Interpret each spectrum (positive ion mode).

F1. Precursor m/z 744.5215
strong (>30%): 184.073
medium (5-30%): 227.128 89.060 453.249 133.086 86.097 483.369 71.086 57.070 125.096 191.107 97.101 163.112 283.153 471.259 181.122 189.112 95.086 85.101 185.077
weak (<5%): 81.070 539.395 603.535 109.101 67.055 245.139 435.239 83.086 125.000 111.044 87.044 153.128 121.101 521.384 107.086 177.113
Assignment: Low-mass fragments fit 97.101 C7H13+, 95.086 C7H11+, 89.060 C4H9O2+, 86.097 C5H12N+, 85.101 C6H13+, 71.086 C5H11+, 57.070 C4H9+. Ranked ion formulas (unconfirmed): C47H70NO6+ (93% of fragment height); C40H75NO9P+ (97% of fragment height). Retention time: 353 s.

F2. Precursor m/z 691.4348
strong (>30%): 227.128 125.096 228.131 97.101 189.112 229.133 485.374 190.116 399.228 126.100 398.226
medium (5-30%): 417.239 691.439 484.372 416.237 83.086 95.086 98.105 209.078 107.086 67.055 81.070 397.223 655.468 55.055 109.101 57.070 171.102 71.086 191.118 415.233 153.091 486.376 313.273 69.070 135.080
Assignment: Best ion formula, uncertain: C37H64NaO10+. Another ion of the same compound would help confirm this. Retention time: 353 s.
Assigned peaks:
  55.055 C4H7+
  57.070 C4H9+
  67.055 C5H7+
  69.070 C5H9+
  71.086 C5H11+
  81.070 C6H9+
  83.086 C6H11+
  95.086 C7H11+
  97.101 C7H13+
  107.086 C8H11+
  109.101 C8H13+
  135.080 C9H11O+
  153.091 C9H13O2+
  171.102 C9H15O3+
  189.112 C9H17O4+
  209.078 C9H14NaO4+
  227.128 C12H19O4+
  313.273 C19H37O3+
  397.223 C21H33O7+
  691.439 C37H64NaO10+ precursor

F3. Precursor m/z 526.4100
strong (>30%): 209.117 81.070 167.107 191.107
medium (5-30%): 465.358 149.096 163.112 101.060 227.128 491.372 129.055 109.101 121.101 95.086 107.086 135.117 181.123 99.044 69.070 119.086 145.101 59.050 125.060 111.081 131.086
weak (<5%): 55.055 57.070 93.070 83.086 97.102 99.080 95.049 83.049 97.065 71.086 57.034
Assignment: Likely formula C30H52O6 ([M+NH4]+, ion C30H56NO6+). Retention time: 354 s.
Assigned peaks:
  55.055 C4H7+
  57.034 C3H5O+
  57.070 C4H9+
  59.050 C3H7O+
  69.070 C5H9+
  71.086 C5H11+
  81.070 C6H9+
  83.049 C5H7O+
  83.086 C6H11+
  93.070 C7H9+
  95.049 C6H7O+
  95.086 C7H11+
  97.065 C6H9O+
  97.102 C7H13+
  99.044 C5H7O2+
  99.080 C6H11O+
  101.060 C5H9O2+
  107.086 C8H11+
  109.101 C8H13+
  111.081 C7H11O+
  119.086 C9H11+
  125.060 C7H9O2+
  129.055 C6H9O3+
  131.086 C10H11+
  135.117 C10H15+
  145.101 C11H13+
  149.096 C10H13O+
  163.112 C11H15O+
  167.107 C10H15O2+
  181.123 C11H17O2+
  191.107 C12H15O2+
  209.117 C12H17O3+
  227.128 C12H19O4+
  465.358 C28H49O5+
  491.372 C30H51O5+

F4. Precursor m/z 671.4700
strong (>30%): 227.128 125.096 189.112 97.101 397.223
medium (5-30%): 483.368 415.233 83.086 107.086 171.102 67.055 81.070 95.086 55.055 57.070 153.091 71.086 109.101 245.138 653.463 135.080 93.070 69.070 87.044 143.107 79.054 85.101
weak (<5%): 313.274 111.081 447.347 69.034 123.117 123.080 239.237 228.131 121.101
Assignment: Best ion formula, uncertain: C37H67O10+. Retention time: 354 s.
Assigned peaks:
  55.055 C4H7+
  57.070 C4H9+
  67.055 C5H7+
  69.070 C5H9+
  71.086 C5H11+
  79.054 C6H7+
  81.070 C6H9+
  83.086 C6H11+
  85.101 C6H13+
  87.044 C4H7O2+
  93.070 C7H9+
  95.086 C7H11+
  97.101 C7H13+
  107.086 C8H11+
  109.101 C8H13+
  135.080 C9H11O+
  143.107 C8H15O2+
  153.091 C9H13O2+
  171.102 C9H15O3+
  189.112 C9H17O4+
  227.128 C12H19O4+
  245.138 C12H21O5+
  313.274 C19H37O3+
  397.223 C21H33O7+
  415.233 C21H35O8+
  483.368 C28H51O6+
  653.463 C37H65O9+

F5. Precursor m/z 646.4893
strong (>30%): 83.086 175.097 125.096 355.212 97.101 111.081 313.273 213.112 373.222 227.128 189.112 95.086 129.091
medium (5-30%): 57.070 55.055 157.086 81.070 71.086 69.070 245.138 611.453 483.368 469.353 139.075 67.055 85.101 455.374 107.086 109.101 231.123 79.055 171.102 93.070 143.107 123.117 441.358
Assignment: Best ion formula, uncertain: C35H68NO9+. Retention time: 355 s.
Assigned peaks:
  55.055 C4H7+
  57.070 C4H9+
  67.055 C5H7+
  69.070 C5H9+
  71.086 C5H11+
  79.055 C6H7+
  81.070 C6H9+
  83.086 C6H11+
  85.101 C6H13+
  93.070 C7H9+
  95.086 C7H11+
  97.101 C7H13+
  107.086 C8H11+
  109.101 C8H13+
  111.081 C7H11O+
  123.117 C9H15+
  129.091 C7H13O2+
  139.075 C8H11O2+
  143.107 C8H15O2+
  157.086 C8H13O3+
  171.102 C9H15O3+
  175.097 C8H15O4+
  189.112 C9H17O4+
  213.112 C11H17O4+
  227.128 C12H19O4+
  231.123 C11H19O5+
  245.138 C12H21O5+
  313.273 C19H37O3+
  355.212 C19H31O6+
  373.222 C19H33O7+
  441.358 C26H49O5+
  455.374 C27H51O5+
  469.353 C27H49O6+
  483.368 C28H51O6+
  611.453 C35H63O8+

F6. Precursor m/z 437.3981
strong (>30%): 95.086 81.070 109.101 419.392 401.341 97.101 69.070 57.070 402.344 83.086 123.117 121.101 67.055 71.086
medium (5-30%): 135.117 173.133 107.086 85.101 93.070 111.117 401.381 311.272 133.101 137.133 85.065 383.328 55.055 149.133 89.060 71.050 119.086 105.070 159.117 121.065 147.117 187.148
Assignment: Tentatively the lipid FA 28:2;O (C28H52O3, [M+H]+). Retention time: 355 s.
Assigned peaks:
  55.055 C4H7+
  57.070 C4H9+
  67.055 C5H7+
  69.070 C5H9+
  71.050 C4H7O+
  71.086 C5H11+
  81.070 C6H9+
  83.086 C6H11+
  85.065 C5H9O+
  85.101 C6H13+
  93.070 C7H9+
  95.086 C7H11+
  97.101 C7H13+
  105.070 C8H9+
  107.086 C8H11+
  109.101 C8H13+
  111.117 C8H15+
  119.086 C9H11+
  121.065 C8H9O+
  123.117 C9H15+
  135.117 C10H15+
  137.133 C10H17+
  147.117 C11H15+
  149.133 C11H17+
  159.117 C12H15+
  173.133 C13H17+
  187.148 C14H19+
  401.381 C28H49O+

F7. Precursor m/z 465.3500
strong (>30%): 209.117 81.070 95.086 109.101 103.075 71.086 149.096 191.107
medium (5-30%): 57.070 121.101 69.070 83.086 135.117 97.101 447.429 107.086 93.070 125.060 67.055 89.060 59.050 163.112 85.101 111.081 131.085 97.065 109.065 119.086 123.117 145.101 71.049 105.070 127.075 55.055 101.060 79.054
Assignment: Low-mass fragments fit 145.101 C11H13+, 135.117 C10H15+, 131.085 C10H11+, 125.060 C7H9O2+, 123.117 C9H15+, 119.086 C9H11+, 109.101 C8H13+, 107.086 C8H11+, 105.070 C8H9+, 97.101 C7H13+, 95.086 C7H11+, 93.070 C7H9+, 89.060 C4H9O2+, 85.101 C6H13+, 83.086 C6H11+, 81.070 C6H9+, 79.054 C6H7+, 71.086 C5H11+, 71.049 C4H7O+, 69.070 C5H9+, 67.055 C5H7+, 59.050 C3H7O+, 57.070 C4H9+, 55.055 C4H7+. Ranked ion formulas (unconfirmed): C28H50O3P+ (96% of fragment height). Retention time: 355 s.

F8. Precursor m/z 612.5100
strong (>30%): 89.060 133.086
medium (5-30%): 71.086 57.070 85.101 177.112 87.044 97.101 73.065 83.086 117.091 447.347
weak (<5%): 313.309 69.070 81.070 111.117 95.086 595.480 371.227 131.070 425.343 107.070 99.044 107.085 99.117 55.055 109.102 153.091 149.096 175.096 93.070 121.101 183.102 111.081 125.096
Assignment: Likely formula C32H66O9 ([M+NH4]+, ion C32H70NO9+). Retention time: 356 s.
Assigned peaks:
  57.070 C4H9+
  69.070 C5H9+
  71.086 C5H11+
  73.065 C4H9O+
  81.070 C6H9+
  83.086 C6H11+
  85.101 C6H13+
  87.044 C4H7O2+
  95.086 C7H11+
  97.101 C7H13+
  111.117 C8H15+
  117.091 C6H13O2+
  313.309 C20H41O2+
  595.480 C32H67O9+
Chance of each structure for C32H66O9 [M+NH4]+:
  CCCCCCCCCCCCCCCCOCCOCCOCCOCCOCCOCCOCCOCCO: 47%
  not listed: 53%

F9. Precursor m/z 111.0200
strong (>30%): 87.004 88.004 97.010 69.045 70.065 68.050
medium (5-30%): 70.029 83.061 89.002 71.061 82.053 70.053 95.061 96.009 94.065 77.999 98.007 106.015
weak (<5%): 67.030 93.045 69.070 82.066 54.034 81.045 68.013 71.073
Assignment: Low-mass fragments fit 96.009 C4H2NO2+. Retention time: 356 s.

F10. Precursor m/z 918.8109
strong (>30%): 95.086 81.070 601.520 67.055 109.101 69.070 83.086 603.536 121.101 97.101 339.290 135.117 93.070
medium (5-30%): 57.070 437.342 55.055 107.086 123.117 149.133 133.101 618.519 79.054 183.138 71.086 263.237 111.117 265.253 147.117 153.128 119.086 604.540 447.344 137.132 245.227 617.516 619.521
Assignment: Best ion formula, uncertain: C57H108NO7+. Retention time: 356 s.
Assigned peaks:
  55.055 C4H7+
  57.070 C4H9+
  67.055 C5H7+
  69.070 C5H9+
  71.086 C5H11+
  79.054 C6H7+
  81.070 C6H9+
  83.086 C6H11+
  93.070 C7H9+
  95.086 C7H11+
  97.101 C7H13+
  107.086 C8H11+
  109.101 C8H13+
  111.117 C8H15+
  119.086 C9H11+
  123.117 C9H15+
  135.117 C10H15+
  137.132 C10H17+
  147.117 C11H15+
  149.133 C11H17+
  153.128 C10H17O+
  183.138 C11H19O2+
  245.227 C18H29+
  263.237 C18H31O+
  265.253 C18H33O+
  339.290 C21H39O3+
  437.342 C30H45O2+
  601.520 C39H69O4+
  603.536 C39H71O4+
  617.516 C39H69O5+
  618.519 C39H70O5+•

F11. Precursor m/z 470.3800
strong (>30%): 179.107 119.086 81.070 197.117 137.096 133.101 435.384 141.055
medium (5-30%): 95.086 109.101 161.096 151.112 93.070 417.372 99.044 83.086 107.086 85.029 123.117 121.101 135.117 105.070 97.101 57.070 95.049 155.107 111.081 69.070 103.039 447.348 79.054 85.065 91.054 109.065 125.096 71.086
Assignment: Low-mass fragments fit 135.117 C10H15+, 123.117 C9H15+, 119.086 C9H11+, 109.101 C8H13+, 107.086 C8H11+, 105.070 C8H9+, 103.039 C4H7O3+, 97.101 C7H13+, 95.086 C7H11+, 93.070 C7H9+, 91.054 C7H7+, 85.029 C4H5O2+, 83.086 C6H11+, 81.070 C6H9+, 79.054 C6H7+, 71.086 C5H11+, 69.070 C5H9+, 57.070 C4H9+. Retention time: 356 s.

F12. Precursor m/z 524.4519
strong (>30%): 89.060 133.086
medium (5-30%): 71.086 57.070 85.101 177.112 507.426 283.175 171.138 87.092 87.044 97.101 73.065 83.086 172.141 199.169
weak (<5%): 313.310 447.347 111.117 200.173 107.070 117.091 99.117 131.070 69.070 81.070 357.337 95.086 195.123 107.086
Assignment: [M+NH4]+ of C28H58O7; a weak lead is CCCCCCCCCCCCCCCCOCCOCCOCCOCCOCCOCCO or something close to it. Class: Organooxygen compounds. Retention time: 357 s.
Assigned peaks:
  57.070 C4H9+
  71.086 C5H11+
  73.065 C4H9O+
  83.086 C6H11+
  85.101 C6H13+
  87.044 C4H7O2+
  97.101 C7H13+
  171.138 C10H19O2+
  199.169 C12H23O2+
  283.175 C12H27O7+
  507.426 C28H59O7+
Chance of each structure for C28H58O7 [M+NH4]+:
  CCCCCCCCCCCCCCCCOCCOCCOCCOCCOCCOCCO: 64%
  not listed: 36%

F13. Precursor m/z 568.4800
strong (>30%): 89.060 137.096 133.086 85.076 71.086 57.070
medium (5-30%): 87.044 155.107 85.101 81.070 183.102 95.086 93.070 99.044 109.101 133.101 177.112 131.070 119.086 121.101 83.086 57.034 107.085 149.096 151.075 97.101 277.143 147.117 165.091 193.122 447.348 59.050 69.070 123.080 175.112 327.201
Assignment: [M+NH4]+ of C30H62O8; a weak lead is CCCCCCCCCCCCCCCCOCCOCCOCCOCCOCCOCCOCCO or something close to it. Retention time: 357 s.
Assigned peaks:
  57.034 C3H5O+
  57.070 C4H9+
  59.050 C3H7O+
  69.070 C5H9+
  71.086 C5H11+
  81.070 C6H9+
  83.086 C6H11+
  85.101 C6H13+
  87.044 C4H7O2+
  93.070 C7H9+
  95.086 C7H11+
  97.101 C7H13+
  99.044 C5H7O2+
  107.085 C8H11+
  109.101 C8H13+
  119.086 C9H11+
  131.070 C6H11O3+
  137.096 C9H13O+
  147.117 C11H15+
  149.096 C10H13O+
  151.075 C9H11O2+
  155.107 C9H15O2+
  165.091 C10H13O2+
  175.112 C12H15O+
  183.102 C10H15O3+
  193.122 C12H17O2+
  327.201 C14H31O8+
Chance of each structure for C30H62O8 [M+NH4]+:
  CCCCCCCCCCCCCCCCOCCOCCOCCOCCOCCOCCOCCO: 38%
  not listed: 62%

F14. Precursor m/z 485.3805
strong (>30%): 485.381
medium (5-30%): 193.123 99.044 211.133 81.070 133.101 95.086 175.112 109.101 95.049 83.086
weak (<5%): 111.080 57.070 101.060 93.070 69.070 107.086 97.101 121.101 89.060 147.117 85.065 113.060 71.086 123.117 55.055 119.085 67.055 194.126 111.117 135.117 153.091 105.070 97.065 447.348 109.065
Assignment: [M+Na]+ of C26H54O6; a weak lead is 2-[2-[2-[2-(2-hexadecoxyethoxy)ethoxy]ethoxy]ethoxy]ethanol, CCCCCCCCCCCCCCCCOCCOCCOCCOCCOCCO or something close to it. Another ion of the same compound would help confirm this. Retention time: 358 s.
Assigned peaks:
  55.055 C4H7+
  57.070 C4H9+
  67.055 C5H7+
  69.070 C5H9+
  71.086 C5H11+
  81.070 C6H9+
  83.086 C6H11+
  85.065 C5H9O+
  93.070 C7H9+
  95.049 C6H7O+
  95.086 C7H11+
  97.065 C6H9O+
  97.101 C7H13+
  99.044 C5H7O2+
  101.060 C5H9O2+
  105.070 C8H9+
  107.086 C8H11+
  109.065 C7H9O+
  109.101 C8H13+
  111.080 C7H11O+
  111.117 C8H15+
  113.060 C6H9O2+
  119.085 C9H11+
  123.117 C9H15+
  135.117 C10H15+
  147.117 C11H15+
  153.091 C9H13O2+
  175.112 C12H15O+
  193.123 C12H17O2+
  211.133 C12H19O3+
  485.381 C26H54NaO6+ precursor

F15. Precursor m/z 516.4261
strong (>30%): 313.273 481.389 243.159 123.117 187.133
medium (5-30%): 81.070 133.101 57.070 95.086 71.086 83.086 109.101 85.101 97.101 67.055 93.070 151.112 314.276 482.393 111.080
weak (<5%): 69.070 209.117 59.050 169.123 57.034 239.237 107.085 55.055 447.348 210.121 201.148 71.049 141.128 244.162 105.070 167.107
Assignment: Best ion formula, uncertain: C29H58NO6+. Retention time: 358 s.
Assigned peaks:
  57.034 C3H5O+
  57.070 C4H9+
  59.050 C3H7O+
  67.055 C5H7+
  69.070 C5H9+
  71.086 C5H11+
  81.070 C6H9+
  83.086 C6H11+
  85.101 C6H13+
  93.070 C7H9+
  95.086 C7H11+
  97.101 C7H13+
  109.101 C8H13+
  111.080 C7H11O+
  123.117 C9H15+
  151.112 C10H15O+
  169.123 C10H17O2+
  187.133 C10H19O3+
  209.117 C12H17O3+
  243.159 C13H23O4+
  313.273 C19H37O3+
  481.389 C29H53O5+

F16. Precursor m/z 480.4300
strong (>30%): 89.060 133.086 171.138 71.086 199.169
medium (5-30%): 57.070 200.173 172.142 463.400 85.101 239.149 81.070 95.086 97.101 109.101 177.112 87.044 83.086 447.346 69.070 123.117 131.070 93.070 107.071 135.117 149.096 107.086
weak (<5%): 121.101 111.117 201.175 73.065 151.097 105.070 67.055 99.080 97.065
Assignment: [M+NH4]+ of C26H54O6; a weak lead is 2-[2-[2-[2-(2-hexadecoxyethoxy)ethoxy]ethoxy]ethoxy]ethanol, CCCCCCCCCCCCCCCCOCCOCCOCCOCCOCCO or something close to it. Retention time: 358 s.
Assigned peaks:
  57.070 C4H9+
  69.070 C5H9+
  71.086 C5H11+
  81.070 C6H9+
  83.086 C6H11+
  85.101 C6H13+
  87.044 C4H7O2+
  93.070 C7H9+
  95.086 C7H11+
  97.101 C7H13+
  107.071 C4H11O3+
  107.086 C8H11+
  109.101 C8H13+
  111.117 C8H15+
  123.117 C9H15+
  131.070 C6H11O3+
  135.117 C10H15+
  149.096 C10H13O+
  171.138 C10H19O2+
  199.169 C12H23O2+
  239.149 C10H23O6+
  463.400 C26H55O6+
Chance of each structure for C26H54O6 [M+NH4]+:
  2-[2-[2-[2-(2-hexadecoxyethoxy)ethoxy]ethoxy]ethoxy]ethanol, CCCCCCCCCCCCCCCCOCCOCCOCCOCCOCCO: 35%
  not listed: 65%

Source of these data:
Species: Homo sapiens
Acquired on: Q Exactive
Method: C18 positive ESI, Q Exactive
Material: vagina
Clinical group: healthy
Extract: ethanol-water (9:1)
Study: Amerindians UrbanizationGradient
Repository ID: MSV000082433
